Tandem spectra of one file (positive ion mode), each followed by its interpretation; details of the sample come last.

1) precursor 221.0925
130.0652 18 C9H8N+
132.0444 8 C8H6NO+
157.0762 10 C10H9N2+
158.0602 34 C10H8NO+
175.0867 100 C10H11N2O+
204.0658 5 C11H10NO3+
221.0924 29 C11H13N2O3+ precursor
Tentatively Oxindolylalanine, NC(CC1C(=O)Nc2ccccc21)C(=O)O (C11H12N2O3, [M+H]+). Likely class: Indoles and derivatives. tR 0.7 min.
Structure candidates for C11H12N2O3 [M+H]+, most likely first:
Oxindolylalanine, NC(CC1C(=O)Nc2ccccc21)C(=O)O: 0.64
O=C(O)C1CC2c3ccccc3NOC2N1: 0.04
2-(3-amino-2-oxo-3,4-dihydro-1H-quinolin-4-yl)acetic acid, NC1C(=O)Nc2ccccc2C1CC(=O)O: 0.04
O=C(O)C1CC2(O)c3ccccc3NC2N1: 0.03
other: 0.25

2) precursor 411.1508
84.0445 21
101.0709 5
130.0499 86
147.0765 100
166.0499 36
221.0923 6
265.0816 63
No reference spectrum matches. Formula candidates: C17H23N4O8+ (score 0.69, explains 100%). Top candidate: [M+H]+ of C17H22N4O8. Assuming C17H23N4O8+: main product ions: 265.0816 C12H13N2O5+, 221.0923 C11H13N2O3+, 166.0499 C8H8NO3+, 147.0765 C5H11N2O3+, 130.0499 C5H8NO3+, 101.0709 C4H9N2O+, 84.0445 C4H6NO+. tR 0.6 min.

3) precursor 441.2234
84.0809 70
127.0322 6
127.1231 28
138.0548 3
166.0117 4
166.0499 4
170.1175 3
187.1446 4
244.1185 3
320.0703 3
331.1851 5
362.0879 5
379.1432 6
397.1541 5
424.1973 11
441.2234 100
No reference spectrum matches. Formula candidates: C21H33N2O8+ (score 0.76, explains 72%); C22H37N2O3S2+ (score 0.20, explains 79%). Assuming C21H33N2O8+: fragment formulas: 424.1973 C21H30NO8+, 331.1851 C15H27N2O6+, 244.1185 C11H18NO5+, 187.1446 C9H19N2O2+, 170.1175 C9H16NO2+, 166.0499 C8H8NO3+, 138.0548 C7H8NO2+, 127.1231 C7H15N2+, 84.0809 C5H10N+. Losses from the precursor: NH3 to 424.1973. tR 0.7 min.

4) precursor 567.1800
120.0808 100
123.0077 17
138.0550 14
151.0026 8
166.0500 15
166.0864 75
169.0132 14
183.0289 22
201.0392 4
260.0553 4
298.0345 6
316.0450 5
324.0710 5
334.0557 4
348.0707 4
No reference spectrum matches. Formula candidates: C25H31N2O13+ (score 0.11, explains 100%). Fragments with one fitting formula: 138.0550 C7H8NO2+, 120.0808 C8H10N+. tR 0.6 min.

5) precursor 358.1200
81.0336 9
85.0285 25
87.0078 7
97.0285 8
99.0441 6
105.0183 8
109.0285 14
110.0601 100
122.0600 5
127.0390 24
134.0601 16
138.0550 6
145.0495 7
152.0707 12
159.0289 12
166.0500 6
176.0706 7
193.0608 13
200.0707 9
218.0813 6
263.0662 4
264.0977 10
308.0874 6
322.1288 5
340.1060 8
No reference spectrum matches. No confident formula. Fragments with one fitting formula: 152.0707 C8H10NO2+, 138.0550 C7H8NO2+, 127.0390 C6H7O3+, 110.0601 C6H8NO+, 109.0285 C6H5O2+, 105.0183 C3H5O4+, 99.0441 C5H7O2+, 97.0285 C5H5O2+, 87.0078 C3H3O3+, 85.0285 C4H5O2+, 81.0336 C5H5O+. tR 0.6 min.

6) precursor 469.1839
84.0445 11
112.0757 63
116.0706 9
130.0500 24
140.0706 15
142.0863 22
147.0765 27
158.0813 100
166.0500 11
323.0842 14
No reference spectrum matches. No confident formula. Fragments with one fitting formula: 158.0813 C7H12NO3+, 147.0765 C5H11N2O3+, 142.0863 C7H12NO2+, 140.0706 C7H10NO2+, 130.0500 C5H8NO3+, 116.0706 C5H10NO2+, 112.0757 C6H10NO+, 84.0445 C4H6NO+. tR 0.6 min.

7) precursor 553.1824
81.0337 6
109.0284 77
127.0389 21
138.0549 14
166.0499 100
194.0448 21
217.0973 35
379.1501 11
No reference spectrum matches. No confident formula. Fragments with one fitting formula: 127.0389 C6H7O3+, 109.0284 C6H5O2+, 81.0337 C5H5O+. tR 0.6 min.

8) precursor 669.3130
84.0809 17 C5H10N+
98.0965 78 C6H12N+
100.0757 28 C5H10NO+
109.0284 4 C6H5O2+
110.0965 5 C7H12N+
112.1121 19 C7H14N+
113.0710 3 C5H9N2O+
129.1386 19 C7H17N2+
155.1180 26 C8H15N2O+
166.0501 6 C8H8NO3+
169.1336 9 C9H17N2O+
171.1493 11 C9H19N2O+
200.1761 5 C10H22N3O+
212.1759 5 C11H22N3O+
214.1915 40 C11H24N3O+
225.0907 3 C15H13O2+
229.2024 12 C11H25N4O+
251.0703 11 C16H11O3+
253.0860 3 C16H13O3+
265.0858 14 C17H13O3+
322.1447 3 C20H20NO3+
464.2547 3 C27H34N3O4+
493.2811 19 C28H37N4O4+
595.2296 3 C31H35N2O10+
669.3138 100 C34H45N4O10+ precursor
Ion C34H45N4O10+, likely [M+H]+ of C34H44N4O10; structure open. tR 0.7 min.

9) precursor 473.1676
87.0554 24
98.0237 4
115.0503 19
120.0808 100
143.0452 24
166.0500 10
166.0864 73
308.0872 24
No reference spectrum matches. No confident formula. Fragments with one fitting formula: 143.0452 C5H7N2O3+, 120.0808 C8H10N+, 115.0503 C4H7N2O2+, 87.0554 C3H7N2O+. tR 0.5 min.

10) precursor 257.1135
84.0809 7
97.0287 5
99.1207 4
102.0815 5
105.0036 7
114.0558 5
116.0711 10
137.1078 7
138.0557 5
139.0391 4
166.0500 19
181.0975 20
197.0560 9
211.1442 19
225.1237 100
Ion formula probably C11H17N2O5+. tR 0.7 min.

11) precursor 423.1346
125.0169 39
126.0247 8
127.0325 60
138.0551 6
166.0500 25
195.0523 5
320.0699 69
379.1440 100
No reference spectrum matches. Formula candidates: C18H23N4O6S+ (score 0.10, explains 100%). Losses from the precursor: CO2 to 379.1440. Fragments with one fitting formula: 138.0551 C7H8NO2+. tR 0.8 min.

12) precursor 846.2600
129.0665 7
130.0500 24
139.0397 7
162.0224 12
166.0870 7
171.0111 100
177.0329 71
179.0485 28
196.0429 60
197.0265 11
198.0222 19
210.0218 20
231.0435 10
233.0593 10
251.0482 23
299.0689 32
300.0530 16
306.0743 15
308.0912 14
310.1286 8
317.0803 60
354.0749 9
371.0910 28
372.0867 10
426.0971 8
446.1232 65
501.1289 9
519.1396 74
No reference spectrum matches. No confident formula. Fragments with one fitting formula: 166.0870 C9H12NO2+, 139.0397 C7H7O3+, 130.0500 C5H8NO3+. tR 0.5 min.

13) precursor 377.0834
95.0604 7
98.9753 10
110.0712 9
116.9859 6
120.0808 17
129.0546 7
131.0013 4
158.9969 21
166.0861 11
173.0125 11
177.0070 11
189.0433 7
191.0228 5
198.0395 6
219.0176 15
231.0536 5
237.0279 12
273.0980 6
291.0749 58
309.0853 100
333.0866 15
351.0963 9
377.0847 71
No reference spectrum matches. No confident formula. Fragments with one fitting formula: 120.0808 C8H10N+, 110.0712 C5H8N3+, 95.0604 C5H7N2+. tR 0.7 min.

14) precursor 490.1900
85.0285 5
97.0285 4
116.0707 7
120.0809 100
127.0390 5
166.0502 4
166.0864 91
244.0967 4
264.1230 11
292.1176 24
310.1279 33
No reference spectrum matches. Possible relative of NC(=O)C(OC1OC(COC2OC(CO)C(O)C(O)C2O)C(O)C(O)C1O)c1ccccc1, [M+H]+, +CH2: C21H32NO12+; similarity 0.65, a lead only. Formula candidates: C21H32NO12+ (score 0.64, explains 97%); C25H32NO7S+ (score 0.25, explains 97%). Assuming C21H32NO12+: fragment formulas: 310.1279 C15H20NO6+, 292.1176 C15H18NO5+, 264.1230 C14H18NO4+, 244.0967 C14H14NO3+, 166.0864 C9H12NO2+, 166.0502 C8H8NO3+, 127.0390 C6H7O3+, 120.0809 C8H10N+, 116.0707 C5H10NO2+, 97.0285 C5H5O2+, 85.0285 C4H5O2+. Losses from the precursor: C6H12O6 to 310.1279. tR 0.6 min.

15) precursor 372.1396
84.0445 9 C4H6NO+
85.0285 9 C4H5O2+
102.0550 6 C4H8NO2+
126.0550 4 C6H8NO2+
130.0499 100 C5H8NO3+
138.0549 12 C7H8NO2+
147.0765 5 C5H11N2O3+
153.0547 4 C8H9O3+
166.0499 5 C8H8NO3+
192.1017 4 C11H14NO2+
193.0608 17 C9H9N2O3+
194.0447 8 C9H8NO4+
204.0654 5 C11H10NO3+
211.0717 7 C9H11N2O4+
221.0922 7 C11H13N2O3+
222.0759 7 C11H12NO4+
226.0709 5 C10H12NO5+
231.0767 10 C12H11N2O3+
249.0866 14 C12H13N2O4+
250.0697 8
259.0714 6 C13H11N2O4+
267.0966 10 C12H15N2O5+
277.0811 11 C13H13N2O5+
305.0763 14 C14H13N2O6+
322.1030 10 C14H16N3O6+
337.1031 6 C15H17N2O7+
354.0816 7
354.1299 15 C15H20N3O7+
Ion formula probably C15H22N3O8+. Likely class: Carboxylic acids and derivatives. tR 0.6 min.

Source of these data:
Source: Zea mays, Bacillus subtilis
Acquired on: Q-Exactive
Preparation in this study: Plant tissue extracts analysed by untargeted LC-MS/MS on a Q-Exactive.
Time: time point T4
Material: sprout
Dataset: Corn Time Laps II
Repository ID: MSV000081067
